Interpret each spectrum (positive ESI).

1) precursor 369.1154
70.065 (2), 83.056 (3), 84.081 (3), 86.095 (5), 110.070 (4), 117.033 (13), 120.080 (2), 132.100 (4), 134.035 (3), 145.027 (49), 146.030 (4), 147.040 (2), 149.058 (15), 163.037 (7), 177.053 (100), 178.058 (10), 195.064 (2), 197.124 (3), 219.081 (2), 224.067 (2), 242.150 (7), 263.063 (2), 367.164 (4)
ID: No confident match or formula. Eluted at 192 s.

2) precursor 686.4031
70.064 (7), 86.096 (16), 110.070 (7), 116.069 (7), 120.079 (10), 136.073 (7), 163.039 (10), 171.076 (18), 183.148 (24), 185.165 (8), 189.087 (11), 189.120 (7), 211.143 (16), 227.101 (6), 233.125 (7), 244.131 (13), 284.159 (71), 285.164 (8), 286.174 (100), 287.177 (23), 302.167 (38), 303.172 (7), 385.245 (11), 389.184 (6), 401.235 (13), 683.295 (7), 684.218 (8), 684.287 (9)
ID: Low-mass fragments fit 171.076 C7H11N2O3+, 86.096 C5H12N+, 70.064 C4H8N+. Often a marker: 86.096 (leucine or isoleucine immonium); isomers are possible. Eluted at 219 s.

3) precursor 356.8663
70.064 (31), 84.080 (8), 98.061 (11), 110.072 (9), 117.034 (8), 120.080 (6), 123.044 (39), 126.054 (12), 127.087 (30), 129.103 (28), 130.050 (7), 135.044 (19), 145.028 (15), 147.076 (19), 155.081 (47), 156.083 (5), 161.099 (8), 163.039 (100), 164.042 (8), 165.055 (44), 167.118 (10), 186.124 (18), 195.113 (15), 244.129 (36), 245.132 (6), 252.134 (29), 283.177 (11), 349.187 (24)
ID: Low-mass fragments fit 147.076 C5H11N2O3+, 130.050 C5H8NO3+, 129.103 C6H13N2O+, 120.080 C8H10N+, 98.061 C5H8NO+, 84.080 C5H10N+, 70.064 C4H8N+. Often a marker: 70.064 (proline immonium); isomers are possible. Eluted at 154 s.

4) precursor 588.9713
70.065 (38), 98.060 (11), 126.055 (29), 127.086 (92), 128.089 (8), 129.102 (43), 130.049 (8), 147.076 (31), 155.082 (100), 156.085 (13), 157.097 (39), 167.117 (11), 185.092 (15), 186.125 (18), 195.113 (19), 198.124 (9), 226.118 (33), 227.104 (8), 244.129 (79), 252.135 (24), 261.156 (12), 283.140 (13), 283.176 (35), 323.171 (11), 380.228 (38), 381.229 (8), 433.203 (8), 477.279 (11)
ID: Low-mass fragments fit 147.076 C5H11N2O3+, 70.065 C4H8N+. Often a marker: 70.065 (proline immonium); isomers are possible. Eluted at 153 s.

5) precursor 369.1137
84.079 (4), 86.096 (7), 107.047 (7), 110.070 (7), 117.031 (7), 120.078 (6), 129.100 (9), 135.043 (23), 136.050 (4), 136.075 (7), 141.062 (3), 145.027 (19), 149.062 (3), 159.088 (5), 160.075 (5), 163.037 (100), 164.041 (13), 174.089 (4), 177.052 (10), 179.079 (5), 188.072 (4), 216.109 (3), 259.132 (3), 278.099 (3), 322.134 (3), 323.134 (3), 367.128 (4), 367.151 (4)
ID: Low-mass fragments fit 110.070 C5H8N3+, 86.096 C5H12N+. Eluted at 173 s.

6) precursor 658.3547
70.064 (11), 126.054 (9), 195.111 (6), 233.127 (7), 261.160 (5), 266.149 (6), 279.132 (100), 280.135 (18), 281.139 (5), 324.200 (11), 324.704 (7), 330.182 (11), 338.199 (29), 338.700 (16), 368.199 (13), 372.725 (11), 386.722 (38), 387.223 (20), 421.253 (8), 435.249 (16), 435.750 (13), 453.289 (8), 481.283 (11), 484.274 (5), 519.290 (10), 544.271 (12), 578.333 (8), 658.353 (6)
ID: Best ion formula, uncertain: C32H48N7O8+. Eluted at 198 s.
Assigned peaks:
658.353 = C32H48N7O8+ precursor
544.271 = C31H36N4O5+•
519.290 = C25H39N6O6+
484.274 = C29H34N5O2+
387.223 = C17H31N4O6+
330.182 = C18H24N3O3+
324.200 = C10H26N7O5+
266.149 = C13H20N3O3+
261.160 = C15H21N2O2+
70.064 = C4H8N+

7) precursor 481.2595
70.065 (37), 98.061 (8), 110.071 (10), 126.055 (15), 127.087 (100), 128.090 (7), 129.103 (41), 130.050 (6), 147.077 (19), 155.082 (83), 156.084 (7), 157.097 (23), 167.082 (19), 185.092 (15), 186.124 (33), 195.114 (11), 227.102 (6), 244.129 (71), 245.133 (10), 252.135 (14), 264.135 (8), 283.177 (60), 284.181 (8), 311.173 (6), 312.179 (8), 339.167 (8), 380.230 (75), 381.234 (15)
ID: Low-mass fragments fit 130.050 C5H8NO3+, 129.103 C6H13N2O+, 126.055 C6H8NO2+, 98.061 C5H8NO+, 70.065 C4H8N+. Often a marker: 70.065 (proline immonium); isomers are possible. Eluted at 155 s.

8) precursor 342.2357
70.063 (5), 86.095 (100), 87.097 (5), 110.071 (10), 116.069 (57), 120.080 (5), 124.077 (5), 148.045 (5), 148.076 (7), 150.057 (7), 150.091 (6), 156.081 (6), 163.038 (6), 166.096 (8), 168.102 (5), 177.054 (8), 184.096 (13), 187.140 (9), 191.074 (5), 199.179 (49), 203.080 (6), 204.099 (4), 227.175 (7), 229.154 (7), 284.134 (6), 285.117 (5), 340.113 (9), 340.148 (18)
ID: Low-mass fragments fit 120.080 C8H10N+, 110.071 C5H8N3+. Eluted at 188 s.

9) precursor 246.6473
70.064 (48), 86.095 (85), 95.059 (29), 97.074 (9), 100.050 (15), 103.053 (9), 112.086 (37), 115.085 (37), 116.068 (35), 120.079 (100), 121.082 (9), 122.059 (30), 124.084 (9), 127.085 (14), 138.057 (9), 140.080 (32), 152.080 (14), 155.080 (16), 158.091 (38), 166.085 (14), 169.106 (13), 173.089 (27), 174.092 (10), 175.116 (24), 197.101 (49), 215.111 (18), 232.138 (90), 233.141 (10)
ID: No confident match or formula. Eluted at 165 s.

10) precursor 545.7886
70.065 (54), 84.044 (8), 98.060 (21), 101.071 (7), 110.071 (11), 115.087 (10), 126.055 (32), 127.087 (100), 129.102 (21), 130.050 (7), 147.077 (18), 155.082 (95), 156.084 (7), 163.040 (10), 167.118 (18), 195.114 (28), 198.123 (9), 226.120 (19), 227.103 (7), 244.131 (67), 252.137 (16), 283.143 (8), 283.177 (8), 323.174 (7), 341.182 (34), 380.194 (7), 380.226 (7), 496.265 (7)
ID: Low-mass fragments fit 130.050 C5H8NO3+, 129.102 C6H13N2O+, 127.087 C6H11N2O+, 115.087 C5H11N2O+, 110.071 C5H8N3+, 101.071 C4H9N2O+, 84.044 C4H6NO+, 70.065 C4H8N+. Often a marker: 70.065 (proline immonium); isomers are possible. Eluted at 156 s.

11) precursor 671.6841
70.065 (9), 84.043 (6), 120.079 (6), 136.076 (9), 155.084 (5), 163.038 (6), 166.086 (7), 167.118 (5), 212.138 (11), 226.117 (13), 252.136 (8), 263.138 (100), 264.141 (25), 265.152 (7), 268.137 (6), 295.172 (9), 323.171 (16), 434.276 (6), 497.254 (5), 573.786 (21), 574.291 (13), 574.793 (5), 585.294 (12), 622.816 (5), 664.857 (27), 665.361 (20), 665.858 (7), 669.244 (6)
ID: Low-mass fragments fit 167.118 C9H15N2O+, 70.065 C4H8N+. Eluted at 234 s.

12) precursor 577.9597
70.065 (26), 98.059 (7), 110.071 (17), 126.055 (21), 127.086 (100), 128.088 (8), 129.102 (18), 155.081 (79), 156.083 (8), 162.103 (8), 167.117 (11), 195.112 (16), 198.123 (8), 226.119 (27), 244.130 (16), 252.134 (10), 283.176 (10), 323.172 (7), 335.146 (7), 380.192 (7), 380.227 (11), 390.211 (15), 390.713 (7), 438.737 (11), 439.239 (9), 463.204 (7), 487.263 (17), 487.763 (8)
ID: Low-mass fragments fit 110.071 C5H8N3+, 70.065 C4H8N+. Often a marker: 110.071 (histidine immonium), 70.065 (proline immonium); isomers are possible. Eluted at 151 s.

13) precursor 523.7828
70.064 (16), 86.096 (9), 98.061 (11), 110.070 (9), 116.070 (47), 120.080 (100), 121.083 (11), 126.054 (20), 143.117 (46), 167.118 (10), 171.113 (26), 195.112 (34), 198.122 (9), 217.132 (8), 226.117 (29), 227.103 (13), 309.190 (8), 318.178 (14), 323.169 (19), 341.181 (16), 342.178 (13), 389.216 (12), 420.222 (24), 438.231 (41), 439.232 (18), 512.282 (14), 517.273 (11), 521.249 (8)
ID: Low-mass fragments fit 116.070 C5H10NO2+, 98.061 C5H8NO+, 86.096 C5H12N+, 70.064 C4H8N+. Often a marker: 70.064 (proline immonium); isomers are possible. Eluted at 224 s.

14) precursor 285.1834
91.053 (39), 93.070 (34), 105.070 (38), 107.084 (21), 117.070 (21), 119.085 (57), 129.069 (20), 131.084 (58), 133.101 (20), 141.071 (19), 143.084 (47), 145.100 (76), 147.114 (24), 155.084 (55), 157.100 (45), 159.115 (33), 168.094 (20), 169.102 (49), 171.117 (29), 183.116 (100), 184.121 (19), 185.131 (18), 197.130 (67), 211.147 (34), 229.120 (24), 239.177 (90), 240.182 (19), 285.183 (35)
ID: Losses from the precursor: CH2O2 to 239.177, C4H8 to 229.120. Low-mass fragments fit 171.117 C13H15+, 157.100 C12H13+, 133.101 C10H13+, 119.085 C9H11+, 117.070 C9H9+, 105.070 C8H9+, 93.070 C7H9+. Eluted at 232 s.

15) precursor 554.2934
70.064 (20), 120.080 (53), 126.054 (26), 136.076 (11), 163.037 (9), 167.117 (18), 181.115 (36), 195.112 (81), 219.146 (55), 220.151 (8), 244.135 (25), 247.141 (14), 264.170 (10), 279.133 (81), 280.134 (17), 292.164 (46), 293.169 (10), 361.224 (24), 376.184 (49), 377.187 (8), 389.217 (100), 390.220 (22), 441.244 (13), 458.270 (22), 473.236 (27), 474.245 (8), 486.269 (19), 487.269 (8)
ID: Low-mass fragments fit 120.080 C8H10N+, 70.064 C4H8N+. Often a marker: 120.080 (phenylalanine immonium), 70.064 (proline immonium); isomers are possible. Eluted at 218 s.

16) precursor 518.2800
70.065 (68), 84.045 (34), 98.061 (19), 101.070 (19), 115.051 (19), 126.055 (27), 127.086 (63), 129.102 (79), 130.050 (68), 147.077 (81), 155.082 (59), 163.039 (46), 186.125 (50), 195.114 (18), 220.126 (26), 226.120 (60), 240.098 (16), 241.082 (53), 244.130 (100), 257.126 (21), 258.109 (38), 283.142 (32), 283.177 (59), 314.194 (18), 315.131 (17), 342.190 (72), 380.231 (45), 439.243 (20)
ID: Low-mass fragments fit 130.050 C5H8NO3+, 101.070 C4H9N2O+, 98.061 C5H8NO+, 84.045 C4H6NO+, 70.065 C4H8N+. Often a marker: 84.045 (glutamate or glutamine fragment), 70.065 (proline immonium); isomers are possible. Eluted at 156 s.

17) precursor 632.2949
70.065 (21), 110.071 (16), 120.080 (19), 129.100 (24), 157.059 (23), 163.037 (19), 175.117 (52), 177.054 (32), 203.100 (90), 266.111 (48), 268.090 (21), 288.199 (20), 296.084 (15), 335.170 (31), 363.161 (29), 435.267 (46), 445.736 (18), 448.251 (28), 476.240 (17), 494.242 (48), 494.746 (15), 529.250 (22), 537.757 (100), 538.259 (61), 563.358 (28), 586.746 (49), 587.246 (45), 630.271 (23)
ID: Low-mass fragments fit 120.080 C8H10N+, 110.071 C5H8N3+, 70.065 C4H8N+. Often a marker: 120.080 (phenylalanine immonium), 110.071 (histidine immonium), 70.065 (proline immonium); isomers are possible. Eluted at 185 s.

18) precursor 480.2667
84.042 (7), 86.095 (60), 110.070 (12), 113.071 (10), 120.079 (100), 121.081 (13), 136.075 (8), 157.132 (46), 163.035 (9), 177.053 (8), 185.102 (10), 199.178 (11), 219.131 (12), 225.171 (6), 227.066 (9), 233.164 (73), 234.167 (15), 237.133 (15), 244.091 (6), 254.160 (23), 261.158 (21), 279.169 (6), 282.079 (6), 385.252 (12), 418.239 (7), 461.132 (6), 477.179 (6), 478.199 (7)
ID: Low-mass fragments fit 113.071 C5H9N2O+. Eluted at 214 s.

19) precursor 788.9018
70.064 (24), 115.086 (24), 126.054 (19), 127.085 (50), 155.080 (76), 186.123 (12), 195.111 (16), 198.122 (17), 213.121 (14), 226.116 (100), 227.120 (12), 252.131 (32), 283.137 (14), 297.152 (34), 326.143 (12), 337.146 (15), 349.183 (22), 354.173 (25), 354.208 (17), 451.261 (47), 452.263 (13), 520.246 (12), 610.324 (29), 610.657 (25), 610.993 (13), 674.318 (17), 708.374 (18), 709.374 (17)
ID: Low-mass fragments fit 115.086 C5H11N2O+, 70.064 C4H8N+. Often a marker: 70.064 (proline immonium); isomers are possible. Eluted at 178 s.

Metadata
Source: Homo sapiens
Mass spectrometer: maXis
Extract: methanol
Material: saliva
Time: time point 4
Project: SEED - Saliva Metabolomics
